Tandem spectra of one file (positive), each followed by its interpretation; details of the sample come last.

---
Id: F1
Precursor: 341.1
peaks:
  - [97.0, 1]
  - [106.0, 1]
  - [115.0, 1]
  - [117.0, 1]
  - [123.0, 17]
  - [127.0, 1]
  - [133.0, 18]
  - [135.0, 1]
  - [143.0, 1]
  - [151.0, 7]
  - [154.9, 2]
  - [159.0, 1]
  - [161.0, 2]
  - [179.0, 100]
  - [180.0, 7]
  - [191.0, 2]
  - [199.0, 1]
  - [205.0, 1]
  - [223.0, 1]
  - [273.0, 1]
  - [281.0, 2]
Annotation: Likely Esculin, O=c1ccc2cc(OC3OC(CO)C(O)C(O)C3O)c(O)cc2o1 or a close isomer (C15H16O9, [M+H]+). Class: Coumarins and derivatives. Estimated probability 0.78. Retention 114 s.
Possible structures for C15H16O9 [M+H]+ (probability): Esculin, O=c1ccc2cc(OC3OC(CO)C(O)C(O)C3O)c(O)cc2o1: 78%; Daphnin, O=c1ccc2ccc(OC3OC(CO)C(O)C(O)C3O)c(O)c2o1: 3%; not listed: 19%

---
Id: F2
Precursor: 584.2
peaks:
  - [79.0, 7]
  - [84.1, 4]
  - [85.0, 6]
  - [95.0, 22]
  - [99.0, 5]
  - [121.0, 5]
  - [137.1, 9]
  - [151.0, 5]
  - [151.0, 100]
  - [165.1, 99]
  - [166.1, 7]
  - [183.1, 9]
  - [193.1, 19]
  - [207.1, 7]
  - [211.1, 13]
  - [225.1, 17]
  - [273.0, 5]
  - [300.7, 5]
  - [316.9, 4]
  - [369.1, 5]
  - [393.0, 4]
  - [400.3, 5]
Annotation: Likely formula C23H34O16 ([M+NH4]+, ion C23H38NO16+). Estimated probability 0.87. Retention 122 s.
Possible structures for C23H34O16 [M+NH4]+ (probability): CC=C1C(OC2OC(CO)C(OC3OC(CO)C(O)C(O)C3O)C(O)C2O)OC=C(C(=O)OC)C1CC(=O)O: 14%; 7-Glucosyl-11-methylodeoside, CC=C1C(OC2OC(CO)C(O)C(O)C2O)OC=C(C(=O)OC)C1CC(=O)OC1OC(CO)C(O)C(O)C1O: 9%; CC=C1C(OC2OC(COC3OC(CO)C(O)C(O)C3O)C(O)C(O)C2O)OC=C(C(=O)OC)C1C(=O)OC: 6%; not listed: 71%

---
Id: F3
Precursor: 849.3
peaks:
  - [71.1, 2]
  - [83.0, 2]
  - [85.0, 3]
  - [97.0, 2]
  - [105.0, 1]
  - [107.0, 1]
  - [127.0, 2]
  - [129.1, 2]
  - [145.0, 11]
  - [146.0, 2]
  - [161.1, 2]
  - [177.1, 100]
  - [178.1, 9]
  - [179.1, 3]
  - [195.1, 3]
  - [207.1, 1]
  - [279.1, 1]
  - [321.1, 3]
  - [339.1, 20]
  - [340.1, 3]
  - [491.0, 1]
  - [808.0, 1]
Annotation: Best ion formula, uncertain: C40H49O20+. This ion alone may not settle the call. Estimated probability 0.56. Retention 138 s.

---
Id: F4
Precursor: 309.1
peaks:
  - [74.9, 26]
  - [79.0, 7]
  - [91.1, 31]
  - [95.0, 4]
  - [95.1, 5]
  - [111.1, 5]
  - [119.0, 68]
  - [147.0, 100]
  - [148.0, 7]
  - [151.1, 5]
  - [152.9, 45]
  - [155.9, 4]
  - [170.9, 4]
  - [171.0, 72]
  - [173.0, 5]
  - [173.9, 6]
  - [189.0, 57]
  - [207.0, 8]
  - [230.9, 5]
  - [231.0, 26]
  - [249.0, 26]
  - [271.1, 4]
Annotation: Likely formula C15H16O7 ([M+H]+, ion C15H17O7+). Retention 147 s.

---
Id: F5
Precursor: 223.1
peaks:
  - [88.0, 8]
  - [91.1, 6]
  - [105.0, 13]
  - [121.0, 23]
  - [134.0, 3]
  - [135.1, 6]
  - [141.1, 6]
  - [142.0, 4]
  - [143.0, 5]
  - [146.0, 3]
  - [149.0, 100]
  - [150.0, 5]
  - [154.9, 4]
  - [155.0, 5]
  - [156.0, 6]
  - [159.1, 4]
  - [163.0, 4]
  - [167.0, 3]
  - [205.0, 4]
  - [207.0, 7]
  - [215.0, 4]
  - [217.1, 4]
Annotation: Likely formula C12H14O4 ([M+H]+, ion C12H15O4+). Estimated probability 0.72. Retention 184 s.
Possible structures for C12H14O4 [M+H]+ (probability): Diethyl phthalate, CCOC(=O)c1ccccc1C(=O)OCC: 26%; Monobutyl phthalate, CCCCOC(=O)c1ccccc1C(=O)O: 7%; not listed: 67%

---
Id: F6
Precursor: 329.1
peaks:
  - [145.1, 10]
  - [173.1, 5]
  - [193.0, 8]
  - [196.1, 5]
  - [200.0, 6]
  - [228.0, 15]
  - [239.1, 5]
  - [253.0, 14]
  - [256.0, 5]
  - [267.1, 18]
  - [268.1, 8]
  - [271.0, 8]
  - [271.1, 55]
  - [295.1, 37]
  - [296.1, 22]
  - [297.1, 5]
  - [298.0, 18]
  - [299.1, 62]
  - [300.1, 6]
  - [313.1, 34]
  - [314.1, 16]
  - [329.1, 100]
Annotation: Likely formula C18H16O6 ([M+H]+, ion C18H17O6+). Estimated probability 0.83. Retention 189 s.
Possible structures for C18H16O6 [M+H]+ (probability): Alnustin, COc1cc2oc(-c3ccccc3)c(OC)c(=O)c2c(O)c1OC: 5%; 4'-Hydroxy-5,6,7-trimethoxyflavone, COc1cc2oc(-c3ccc(O)cc3)cc(=O)c2c(OC)c1OC: 4%; Methylgnaphaliin, COc1cc(O)c2c(=O)c(OC)c(-c3ccccc3)oc2c1OC: 3%; not listed: 88%

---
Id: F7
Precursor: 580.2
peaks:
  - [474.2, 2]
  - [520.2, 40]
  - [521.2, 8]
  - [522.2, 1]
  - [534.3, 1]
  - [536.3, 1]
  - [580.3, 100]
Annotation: [M+Na]+ of C30H39NO9; a weak lead is CC(=O)OC1CCC2(C)C(CCC(C)C23Cc2c(O)cc4c(c2O3)CN(C(CCC(=O)O)C(=O)O)C4=O)C1(C)C or something close to it. This ion alone may not settle the call. Estimated probability 0.50. Retention 202 s.

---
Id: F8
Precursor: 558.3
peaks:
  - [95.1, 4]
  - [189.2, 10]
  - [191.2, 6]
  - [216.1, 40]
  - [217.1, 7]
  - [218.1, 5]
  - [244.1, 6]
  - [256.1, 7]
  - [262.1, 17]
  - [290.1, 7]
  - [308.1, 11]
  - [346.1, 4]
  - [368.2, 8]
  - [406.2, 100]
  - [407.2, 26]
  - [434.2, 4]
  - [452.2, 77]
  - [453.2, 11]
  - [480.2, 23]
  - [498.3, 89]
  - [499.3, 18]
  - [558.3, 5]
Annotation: [M+H]+ of C30H39NO9; a weak lead is CC(=O)OC1CCC2(C)C(CCC(C)C23Cc2c(O)cc4c(c2O3)CN(C(CCC(=O)O)C(=O)O)C4=O)C1(C)C or something close to it. Class: Carboxylic acids and derivatives. Estimated probability 0.65. Retention 205 s.
Possible structures for C30H39NO9 [M+H]+ (probability): CC(=O)OC1CCC2(C)C(CCC(C)C23Cc2c(O)cc4c(c2O3)CN(C(CCC(=O)O)C(=O)O)C4=O)C1(C)C: 43%; CC(=O)OC1CCC23Oc4c(c(O)cc5c4CN(C(CCC(=O)O)C(=O)O)C5=O)CC2(C)C(C)CCC3C1(C)C: 5%; not listed: 52%

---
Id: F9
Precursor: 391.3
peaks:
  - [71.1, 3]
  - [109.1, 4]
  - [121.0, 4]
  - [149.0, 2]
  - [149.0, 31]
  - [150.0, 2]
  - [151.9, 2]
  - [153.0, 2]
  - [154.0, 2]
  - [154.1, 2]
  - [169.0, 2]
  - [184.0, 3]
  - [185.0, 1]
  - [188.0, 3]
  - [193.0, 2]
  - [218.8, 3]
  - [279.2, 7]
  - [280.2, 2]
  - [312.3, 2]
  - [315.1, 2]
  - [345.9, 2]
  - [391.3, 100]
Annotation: Likely formula C24H38O4 ([M+H]+, ion C24H39O4+). Class: Benzene and substituted derivatives. Estimated probability 0.78. Retention 314 s.

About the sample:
Instrument: Maxis II HD Bruker q-TOF
This injection: run type: standard
Project: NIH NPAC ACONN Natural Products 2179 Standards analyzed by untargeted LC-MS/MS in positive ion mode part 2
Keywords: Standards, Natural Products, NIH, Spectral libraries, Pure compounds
